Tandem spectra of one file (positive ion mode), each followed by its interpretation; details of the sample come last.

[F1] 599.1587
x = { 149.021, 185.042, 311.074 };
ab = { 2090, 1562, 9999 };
Ion formula C24H32NaO16+; adduct and structure open. (p = 0.98). tR 342 s.
Annotated peaks: 149.021 C6H6NaO3+; 185.042 C6H10NaO5+; 311.074 C12H16NaO8+

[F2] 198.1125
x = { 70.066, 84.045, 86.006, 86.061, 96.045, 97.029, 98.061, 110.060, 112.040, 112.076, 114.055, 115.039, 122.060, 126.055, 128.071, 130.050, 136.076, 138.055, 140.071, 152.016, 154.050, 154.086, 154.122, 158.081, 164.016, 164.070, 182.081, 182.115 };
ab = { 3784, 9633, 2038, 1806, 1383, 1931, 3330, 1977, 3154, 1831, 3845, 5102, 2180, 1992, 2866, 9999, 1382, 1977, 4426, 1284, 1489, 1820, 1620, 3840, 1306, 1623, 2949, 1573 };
Likely formula C10H15NO3 ([M+H]+, ion C10H16NO3+). (p = 0.84). tR 334 s.
Annotated peaks: 70.066 C4H8N+ (loss of C6H8O3); 84.045 C4H6NO+ (loss of C6H10O2); 86.061 C4H8NO+ (loss of C6H8O2); 96.045 C5H6NO+ (loss of C5H10O2); 97.029 C5H5O2+ (loss of C5H11NO); 98.061 C5H8NO+ (loss of C5H8O2); 110.060 C6H8NO+ (loss of C4H8O2); 112.040 C5H6NO2+ (loss of C5H10O); 112.076 C6H10NO+ (loss of C4H6O2); 114.055 C5H8NO2+ (loss of C5H8O); 115.039 C5H7O3+ (loss of C5H9N); 122.060 C7H8NO+ (loss of C3H8O2); 126.055 C6H8NO2+ (loss of C4H8O); 128.071 C6H10NO2+ (loss of C4H6O); 130.050 C5H8NO3+ (loss of C5H8); 136.076 C8H10NO+ (loss of C2H6O2); 138.055 C7H8NO2+ (loss of C3H8O); 140.071 C7H10NO2+ (loss of C3H6O); 154.050 C7H8NO3+ (loss of C3H8); 154.086 C8H12NO2+ (loss of C2H4O); 154.122 C9H16NO+ (loss of CO2); 158.081 C7H12NO3+ (loss of C3H4); 164.070 C9H10NO2+ (loss of CH6O); 182.081 C9H12NO3+ (loss of CH4)

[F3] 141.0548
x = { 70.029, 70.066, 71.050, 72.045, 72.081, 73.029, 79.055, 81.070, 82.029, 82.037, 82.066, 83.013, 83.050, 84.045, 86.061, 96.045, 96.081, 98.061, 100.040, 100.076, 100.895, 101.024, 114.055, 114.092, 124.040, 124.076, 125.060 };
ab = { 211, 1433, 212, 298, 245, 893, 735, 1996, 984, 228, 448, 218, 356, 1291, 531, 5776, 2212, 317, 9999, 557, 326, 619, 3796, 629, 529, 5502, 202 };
Small ions: 101.024 C4H5O3+, 100.040 C4H6NO2+, 96.045 C5H6NO+, 84.045 C4H6NO+, 82.029 C4H4NO+, 81.070 C6H9+. tR 331 s.

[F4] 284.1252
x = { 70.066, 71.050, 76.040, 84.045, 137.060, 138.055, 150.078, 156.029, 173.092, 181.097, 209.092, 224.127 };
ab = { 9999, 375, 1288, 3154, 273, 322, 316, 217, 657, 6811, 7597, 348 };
Likely formula C12H17N3O5 ([M+H]+, ion C12H18N3O5+). (p = 0.89). tR 330 s.
Annotated peaks: 70.066 C4H8N+; 76.040 C2H6NO2+; 84.045 C4H6NO+; 173.092 C7H13N2O3+ (loss of C5H5NO2); 181.097 C9H13N2O2+ (loss of C3H5NO3); 209.092 C10H13N2O3+ (loss of C2H5NO2)
Candidates for C12H17N3O5 [M+H]+, with the chance of each: O=C(O)CNC(=O)C1CCCN1C(=O)C1CCC(=O)N1 (in silico) 16%; O=C1CCC(C(=O)NCC(=O)N2CCCC2C(=O)O)N1 6%; none of these 78%

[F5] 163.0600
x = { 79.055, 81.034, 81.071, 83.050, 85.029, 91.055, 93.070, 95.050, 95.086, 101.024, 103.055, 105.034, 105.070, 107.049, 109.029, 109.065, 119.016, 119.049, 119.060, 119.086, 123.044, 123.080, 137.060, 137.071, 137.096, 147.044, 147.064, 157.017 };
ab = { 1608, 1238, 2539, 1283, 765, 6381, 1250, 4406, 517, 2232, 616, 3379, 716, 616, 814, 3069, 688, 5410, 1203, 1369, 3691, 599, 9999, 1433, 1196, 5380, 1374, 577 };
Tentative composition C6H11O5+. This scan alone may not settle the call. Much of the strong signal is not assigned to this ion. tR 340 s.

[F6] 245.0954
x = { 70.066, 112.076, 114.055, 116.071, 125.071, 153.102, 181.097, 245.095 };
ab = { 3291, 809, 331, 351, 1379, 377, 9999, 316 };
Tentative composition C10H17N2O3S+. Likely class: Carboxylic acids and derivatives. (p = 0.76). tR 345 s.
Annotated peaks: 70.066 C4H8N+ (loss of C6H9NO3S); 112.076 C6H10NO+ (loss of C4H7NO2S); 125.071 C6H9N2O+ (loss of C4H8O2S); 181.097 C9H13N2O2+ (loss of CH4OS); 245.095 C10H17N2O3S+ precursor
Candidates for C10H16N2O3S [M+H]+, with the chance of each: Cyclo(L-Pro-OMet), C[S+]([O-])CCC1NC(=O)C2CCCN2C1=O 11%; none of these 89%

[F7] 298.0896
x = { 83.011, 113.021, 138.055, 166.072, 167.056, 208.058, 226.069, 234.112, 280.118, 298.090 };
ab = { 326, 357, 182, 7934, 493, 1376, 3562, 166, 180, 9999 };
Ion formula C11H17NNaO7+; adduct and structure open. This ion alone may not settle the call. tR 339 s.

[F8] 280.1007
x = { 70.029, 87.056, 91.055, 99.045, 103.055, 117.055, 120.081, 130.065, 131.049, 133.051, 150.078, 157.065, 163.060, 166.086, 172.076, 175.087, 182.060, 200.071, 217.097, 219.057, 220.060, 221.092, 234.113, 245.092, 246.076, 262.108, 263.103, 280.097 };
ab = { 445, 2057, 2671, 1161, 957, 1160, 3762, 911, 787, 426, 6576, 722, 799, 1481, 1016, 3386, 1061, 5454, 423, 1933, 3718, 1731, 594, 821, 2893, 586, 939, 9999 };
Small ions: 157.065 C11H9O+, 150.078 C6H8N5+, 130.065 C9H8N+, 120.081 C8H10N+, 117.055 C5H9O3+, 103.055 C8H7+, 99.045 C5H7O2+, 91.055 C7H7+, 87.056 C3H7N2O+. Possible markers: 120.081 (phenylalanine immonium), 91.055 (benzyl or tropylium). tR 338 s.

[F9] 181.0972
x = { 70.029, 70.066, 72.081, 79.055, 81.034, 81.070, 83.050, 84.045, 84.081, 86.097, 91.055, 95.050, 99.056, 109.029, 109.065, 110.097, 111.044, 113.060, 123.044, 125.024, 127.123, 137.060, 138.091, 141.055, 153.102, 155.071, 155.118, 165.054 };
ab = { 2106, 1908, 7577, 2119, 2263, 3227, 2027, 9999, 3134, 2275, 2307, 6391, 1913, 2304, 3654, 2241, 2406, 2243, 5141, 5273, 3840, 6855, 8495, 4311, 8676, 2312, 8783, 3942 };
Tentative composition C9H13N2O2+. (p = 0.84). tR 343 s.
Annotated peaks: 70.029 C3H4NO+ (loss of C6H9NO); 70.066 C4H8N+ (loss of C5H5NO2); 72.081 C4H10N+ (loss of C5H3NO2); 79.055 C6H7+ (loss of C3H6N2O2); 81.034 C5H5O+ (loss of C4H8N2O); 81.070 C6H9+ (loss of C3H4N2O2); 83.050 C5H7O+ (loss of C4H6N2O); 84.045 C4H6NO+ (loss of C5H7NO); 84.081 C5H10N+ (loss of C4H3NO2); 91.055 C7H7+ (loss of C2H6N2O2); 95.050 C6H7O+ (loss of C3H6N2O); 99.056 C4H7N2O+ (loss of C5H6O); 109.029 C6H5O2+ (loss of C3H8N2); 109.065 C7H9O+ (loss of C2H4N2O); 110.097 C7H12N+ (loss of C2HNO2); 111.044 C6H7O2+ (loss of C3H6N2); 113.060 C6H9O2+ (loss of C3H4N2); 123.044 C7H7O2+ (loss of C2H6N2); 137.060 C8H9O2+ (loss of CH4N2); 138.091 C8H12NO+ (loss of HNCO); 153.102 C8H13N2O+ (loss of CO)

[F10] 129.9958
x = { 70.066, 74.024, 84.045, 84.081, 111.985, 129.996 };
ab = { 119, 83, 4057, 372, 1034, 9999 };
Mass differences fit H2O to 111.985. tR 335 s.

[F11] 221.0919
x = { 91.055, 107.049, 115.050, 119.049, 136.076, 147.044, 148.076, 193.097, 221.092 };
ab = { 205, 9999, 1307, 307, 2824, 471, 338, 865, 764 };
[M+H]+ of C11H12N2O3; probably O=C1CNC(=O)C(Cc2ccc(O)cc2)N1 or a near isomer. Likely class: Carboxylic acids and derivatives. (p = 0.72). tR 343 s.
Annotated peaks: 107.049 C7H7O+ (loss of C4H6N2O2); 115.050 C4H7N2O2+ (loss of C7H6O); 136.076 C8H10NO+ (loss of C3H3NO2); 147.044 C9H7O2+ (loss of C2H6N2O); 193.097 C10H13N2O2+ (loss of CO); 221.092 C11H13N2O3+ precursor
Candidates for C11H12N2O3 [M+H]+, with the chance of each: O=C1CNC(=O)C(Cc2ccc(O)cc2)N1 72%; 5-[(4-hydroxyphenyl)methyl]-1,3-diazinane-2,4-dione, O=C1NCC(Cc2ccc(O)cc2)C(=O)N1 3%; none of these 25%

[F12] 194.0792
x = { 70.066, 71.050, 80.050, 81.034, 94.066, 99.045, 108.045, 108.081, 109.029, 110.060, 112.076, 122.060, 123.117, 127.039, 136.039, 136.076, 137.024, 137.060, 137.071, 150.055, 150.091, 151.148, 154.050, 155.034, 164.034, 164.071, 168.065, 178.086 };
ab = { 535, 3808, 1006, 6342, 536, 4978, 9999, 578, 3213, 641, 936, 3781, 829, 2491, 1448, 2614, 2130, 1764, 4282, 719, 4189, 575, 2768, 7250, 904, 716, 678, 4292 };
Small ions: 164.034 C8H6NO3+, 137.071 C7H9N2O+, 127.039 C6H7O3+, 122.060 C7H8NO+, 112.076 C6H10NO+, 110.060 C6H8NO+, 108.081 C7H10N+, 99.045 C5H7O2+, 94.066 C6H8N+, 81.034 C5H5O+, 80.050 C5H6N+. tR 334 s.

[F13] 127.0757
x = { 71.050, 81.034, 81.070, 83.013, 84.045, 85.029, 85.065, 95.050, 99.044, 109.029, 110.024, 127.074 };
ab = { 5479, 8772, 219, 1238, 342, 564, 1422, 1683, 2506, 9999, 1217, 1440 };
Likely formula C7H10O2 ([M+H]+, ion C7H11O2+). (p = 0.78). tR 341 s.
Annotated peaks: 71.050 C4H7O+ (loss of C3H4O); 81.034 C5H5O+ (loss of C2H6O); 83.013 C4H3O2+ (loss of C3H8); 85.029 C4H5O2+ (loss of C3H6); 85.065 C5H9O+ (loss of C2H2O); 95.050 C6H7O+ (loss of CH4O); 99.044 C5H7O2+ (loss of C2H4); 127.074 C7H11O2+ precursor
Candidates for C7H10O2 [M+H]+, with the chance of each: 2-(Ethoxymethyl)furan, CCOCc1ccco1 34%; 6-heptynoic acid, C#CCCCCC(=O)O 8%; 3-propylcyclobutane-1,2-dione, CCCC1CC(=O)C1=O 3%; none of these 55%

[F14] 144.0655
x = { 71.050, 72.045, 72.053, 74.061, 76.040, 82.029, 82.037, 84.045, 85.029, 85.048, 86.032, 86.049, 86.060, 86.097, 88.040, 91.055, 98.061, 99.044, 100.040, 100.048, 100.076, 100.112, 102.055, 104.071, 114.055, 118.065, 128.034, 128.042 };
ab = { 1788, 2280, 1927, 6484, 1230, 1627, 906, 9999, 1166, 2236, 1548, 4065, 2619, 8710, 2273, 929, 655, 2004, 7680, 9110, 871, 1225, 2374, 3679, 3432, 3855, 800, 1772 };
Ion formula C6H10NO3+; adduct and structure open. This scan alone may not settle the call. (p = 0.97). tR 331 s.
Annotated peaks: 71.050 C4H7O+ (loss of C2H3NO2); 72.045 C3H6NO+ (loss of C3H4O2); 74.061 C3H8NO+ (loss of C3H2O2); 76.040 C2H6NO2+ (loss of C4H4O); 82.029 C4H4NO+ (loss of C2H6O2); 84.045 C4H6NO+ (loss of C2H4O2); 85.029 C4H5O2+ (loss of C2H5NO); 86.060 C4H8NO+ (loss of C2H2O2); 88.040 C3H6NO2+ (loss of C3H4O); 98.061 C5H8NO+ (loss of CH2O2); 99.044 C5H7O2+ (loss of CH3NO); 100.040 C4H6NO2+ (loss of C2H4O); 100.076 C5H10NO+ (loss of CO2); 102.055 C4H8NO2+ (loss of C2H2O); 114.055 C5H8NO2+ (loss of CH2O); 128.034 C5H6NO3+ (loss of CH4)

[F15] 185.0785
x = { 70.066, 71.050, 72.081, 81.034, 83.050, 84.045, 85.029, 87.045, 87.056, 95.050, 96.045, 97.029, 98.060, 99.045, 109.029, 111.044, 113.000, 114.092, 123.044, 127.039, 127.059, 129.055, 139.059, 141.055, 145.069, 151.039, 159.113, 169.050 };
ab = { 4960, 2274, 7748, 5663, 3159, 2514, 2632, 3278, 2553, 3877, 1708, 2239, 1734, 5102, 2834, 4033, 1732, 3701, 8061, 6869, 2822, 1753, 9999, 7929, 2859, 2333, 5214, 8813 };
Small ions: 141.055 C7H9O3+, 129.055 C6H9O3+, 127.039 C6H7O3+, 111.044 C6H7O2+, 109.029 C6H5O2+, 87.045 C4H7O2+. tR 341 s.

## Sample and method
Study organism: Streptomyces
Instrument: Q Exactive
Genotype: wild type
Extract: methanol
Data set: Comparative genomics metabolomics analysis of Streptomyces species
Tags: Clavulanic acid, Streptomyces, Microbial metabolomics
